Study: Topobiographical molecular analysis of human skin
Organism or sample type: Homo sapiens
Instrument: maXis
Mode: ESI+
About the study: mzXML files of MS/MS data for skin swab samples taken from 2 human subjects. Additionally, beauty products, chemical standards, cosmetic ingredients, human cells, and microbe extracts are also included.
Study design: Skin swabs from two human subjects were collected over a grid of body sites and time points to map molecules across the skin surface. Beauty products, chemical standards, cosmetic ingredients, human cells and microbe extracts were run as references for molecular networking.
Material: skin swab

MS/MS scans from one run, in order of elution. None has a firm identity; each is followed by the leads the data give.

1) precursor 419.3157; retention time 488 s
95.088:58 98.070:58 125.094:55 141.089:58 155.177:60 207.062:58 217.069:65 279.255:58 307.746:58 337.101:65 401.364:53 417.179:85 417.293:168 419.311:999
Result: Ion formula probably C24H44NaO4+. Another ion of the same compound would help confirm this.

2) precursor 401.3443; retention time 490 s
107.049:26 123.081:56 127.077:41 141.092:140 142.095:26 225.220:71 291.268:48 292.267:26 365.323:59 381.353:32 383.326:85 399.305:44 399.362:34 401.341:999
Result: Ion formula probably C27H45O2+. Confidence 0.68.
Peak assignments: 107.049: C7H7O+; 123.081: C8H11O+; 127.077: C7H11O2+; 141.092: C8H13O2+; 225.220: C15H29O+; 291.268: C20H35O+; 365.323: C27H41+ loss of 2 H2O; 383.326: C27H43O+ loss of H2O; 401.341: C27H45O2+ precursor
Chance of each structure for C27H44O2 [M+H]+: alfacalcidol, C=C1C(=CC=C2CCCC3(C)C2CCC3C(C)CCCC(C)C)CC(O)CC1O: 30%; cholesta-5,7-dien-3beta,25-diol, CC(CCCC(C)(C)O)C1CCC2C3=CC=C4CC(O)CCC4(C)C3CCC21C: 5%; cholesta-5,7-dien-3beta,24S-diol, CC(C)C(O)CCC(C)C1CCC2C3=CC=C4CC(O)CCC4(C)C3CCC21C: 5%; something else: 60%

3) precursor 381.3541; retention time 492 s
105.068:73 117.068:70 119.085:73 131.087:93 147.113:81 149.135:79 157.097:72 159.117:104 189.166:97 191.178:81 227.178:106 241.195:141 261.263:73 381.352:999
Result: Ion formula probably C28H45+. This scan alone may not settle the call.

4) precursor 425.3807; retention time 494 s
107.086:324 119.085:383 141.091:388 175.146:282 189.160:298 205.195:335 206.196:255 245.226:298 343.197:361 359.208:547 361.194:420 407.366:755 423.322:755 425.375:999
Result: Ion formula probably C30H49O+. This scan alone may not settle the call.

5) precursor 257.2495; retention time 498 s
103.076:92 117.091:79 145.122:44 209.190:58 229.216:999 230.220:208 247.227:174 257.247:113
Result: Tentatively Ethyl myristate, CCCCCCCCCCCCCC(=O)OCC or a related isomer (C16H32O2, [M+H]+). This scan alone may not settle the call. Confidence 0.50.
Peak assignments: 103.076: C5H11O2+; 117.091: C6H13O2+; 145.122: C8H17O2+; 209.190: C14H25O+ loss of C2H8O; 229.216: C14H29O2+ loss of C2H4
Chance of each structure for C16H32O2 [M+H]+: Ethyl myristate, CCCCCCCCCCCCCC(=O)OCC: 50%; something else: 50%

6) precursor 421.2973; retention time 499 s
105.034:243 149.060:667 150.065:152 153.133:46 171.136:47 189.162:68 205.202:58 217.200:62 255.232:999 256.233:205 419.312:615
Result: Ion formula probably C25H41O5+. Another ion of the same compound would help confirm this. Confidence 0.71.
Peak assignments: 105.034: C7H5O+; 149.060: C9H9O2+; 171.136: C10H19O2+; 189.162: C14H21+; 255.232: C16H31O2+

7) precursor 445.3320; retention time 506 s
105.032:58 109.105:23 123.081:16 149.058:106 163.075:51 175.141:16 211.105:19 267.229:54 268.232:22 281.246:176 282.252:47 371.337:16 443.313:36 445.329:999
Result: Ion formula probably C26H46NaO4+. Another ion of the same compound would help confirm this. Confidence 0.64.
Peak assignments: 123.081: C8H11O+; 163.075: C10H11O2+; 445.329: C26H46NaO4+ precursor

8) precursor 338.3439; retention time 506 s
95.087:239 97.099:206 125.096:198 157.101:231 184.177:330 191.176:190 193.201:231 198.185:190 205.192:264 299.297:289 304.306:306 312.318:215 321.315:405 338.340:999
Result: Ion formula C22H44NO+; adduct and structure open. This scan alone may not settle the call.
